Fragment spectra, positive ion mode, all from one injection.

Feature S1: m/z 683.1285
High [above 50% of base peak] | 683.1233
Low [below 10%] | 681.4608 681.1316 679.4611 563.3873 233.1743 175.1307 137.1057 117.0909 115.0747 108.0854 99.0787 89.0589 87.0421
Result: Fragments with one fitting formula: 117.0909 C6H13O2+, 89.0589 C4H9O2+. No confident formula. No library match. Retention time: 8.7 min.

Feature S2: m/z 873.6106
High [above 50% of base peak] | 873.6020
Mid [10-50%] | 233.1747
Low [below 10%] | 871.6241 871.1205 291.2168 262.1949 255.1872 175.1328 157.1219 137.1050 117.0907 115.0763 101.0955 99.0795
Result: Fragments with one fitting formula: 157.1219 C9H17O2+, 117.0907 C6H13O2+. No confident formula. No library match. Retention time: 8.8 min.

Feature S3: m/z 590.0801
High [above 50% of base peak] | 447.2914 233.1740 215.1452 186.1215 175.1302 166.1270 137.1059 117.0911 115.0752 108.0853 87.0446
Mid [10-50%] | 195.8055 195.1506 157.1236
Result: Fragments with one fitting formula: 117.0911 C6H13O2+, 115.0752 C6H11O2+. No confident formula. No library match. Retention time: 8.8 min.

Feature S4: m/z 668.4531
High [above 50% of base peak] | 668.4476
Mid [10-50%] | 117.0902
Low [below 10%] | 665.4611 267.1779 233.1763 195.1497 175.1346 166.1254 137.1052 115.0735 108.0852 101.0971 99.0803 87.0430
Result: Fragments with one fitting formula: 99.0803 C6H11O+. No confident formula. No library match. Retention time: 8.8 min.

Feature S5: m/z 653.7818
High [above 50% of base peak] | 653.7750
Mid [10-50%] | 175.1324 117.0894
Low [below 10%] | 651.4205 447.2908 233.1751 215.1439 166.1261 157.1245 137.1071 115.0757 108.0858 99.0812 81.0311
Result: Fragments with one fitting formula: 137.1071 C8H13N2+, 115.0757 C6H11O2+. No confident formula. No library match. Retention time: 8.8 min.

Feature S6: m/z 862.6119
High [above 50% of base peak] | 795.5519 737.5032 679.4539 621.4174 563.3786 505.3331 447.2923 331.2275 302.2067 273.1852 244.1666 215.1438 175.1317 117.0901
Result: No confident formula. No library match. Retention time: 8.8 min.

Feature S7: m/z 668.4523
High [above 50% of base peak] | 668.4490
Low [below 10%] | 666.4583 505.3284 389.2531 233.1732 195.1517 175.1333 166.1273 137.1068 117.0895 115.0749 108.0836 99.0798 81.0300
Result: Fragments with one fitting formula: 137.1068 C8H13N2+, 115.0749 C6H11O2+. No confident formula. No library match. Retention time: 8.8 min.

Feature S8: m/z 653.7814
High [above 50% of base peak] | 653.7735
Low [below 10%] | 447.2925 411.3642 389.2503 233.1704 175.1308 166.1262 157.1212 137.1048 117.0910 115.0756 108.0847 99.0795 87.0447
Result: Fragments with one fitting formula: 117.0910 C6H13O2+, 115.0756 C6H11O2+. No confident formula. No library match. Retention time: 8.8 min.

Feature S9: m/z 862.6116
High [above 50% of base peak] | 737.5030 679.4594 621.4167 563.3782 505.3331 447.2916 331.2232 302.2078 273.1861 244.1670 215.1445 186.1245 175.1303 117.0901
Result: No confident formula. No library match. Retention time: 8.8 min.

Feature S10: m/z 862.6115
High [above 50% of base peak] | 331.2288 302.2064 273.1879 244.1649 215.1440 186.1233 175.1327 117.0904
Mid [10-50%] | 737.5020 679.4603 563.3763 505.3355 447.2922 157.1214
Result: No confident formula. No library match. Retention time: 8.8 min.

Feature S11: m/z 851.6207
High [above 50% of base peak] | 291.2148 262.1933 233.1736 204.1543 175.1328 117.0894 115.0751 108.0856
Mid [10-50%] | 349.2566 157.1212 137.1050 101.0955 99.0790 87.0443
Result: Fragments with one fitting formula: 115.0751 C6H11O2+, 87.0443 C4H7O2+. No confident formula. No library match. Retention time: 8.8 min.

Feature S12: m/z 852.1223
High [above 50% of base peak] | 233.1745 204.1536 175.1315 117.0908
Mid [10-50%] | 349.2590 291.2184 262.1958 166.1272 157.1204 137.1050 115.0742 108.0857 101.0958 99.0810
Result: Fragments with one fitting formula: 117.0908 C6H13O2+, 101.0958 C6H13O+. No confident formula. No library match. Retention time: 8.8 min.

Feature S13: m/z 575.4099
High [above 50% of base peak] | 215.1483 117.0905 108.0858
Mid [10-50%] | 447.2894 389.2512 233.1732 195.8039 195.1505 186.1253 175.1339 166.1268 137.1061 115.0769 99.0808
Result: Fragments with one fitting formula: 137.1061 C8H13N2+, 117.0905 C6H13O2+, 99.0808 C6H11O+. No confident formula. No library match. Retention time: 8.8 min.

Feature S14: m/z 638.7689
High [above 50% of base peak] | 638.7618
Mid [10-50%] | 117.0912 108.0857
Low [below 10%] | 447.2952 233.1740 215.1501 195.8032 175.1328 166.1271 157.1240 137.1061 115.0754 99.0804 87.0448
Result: Fragments with one fitting formula: 117.0912 C6H13O2+, 115.0754 C6H11O2+, 99.0804 C6H11O+. No confident formula. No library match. Retention time: 8.8 min.

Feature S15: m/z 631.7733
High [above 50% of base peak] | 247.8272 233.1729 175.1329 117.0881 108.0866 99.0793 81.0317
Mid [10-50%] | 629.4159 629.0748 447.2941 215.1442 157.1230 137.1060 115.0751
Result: Fragments with one fitting formula: 115.0751 C6H11O2+. No confident formula. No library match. Retention time: 8.8 min.
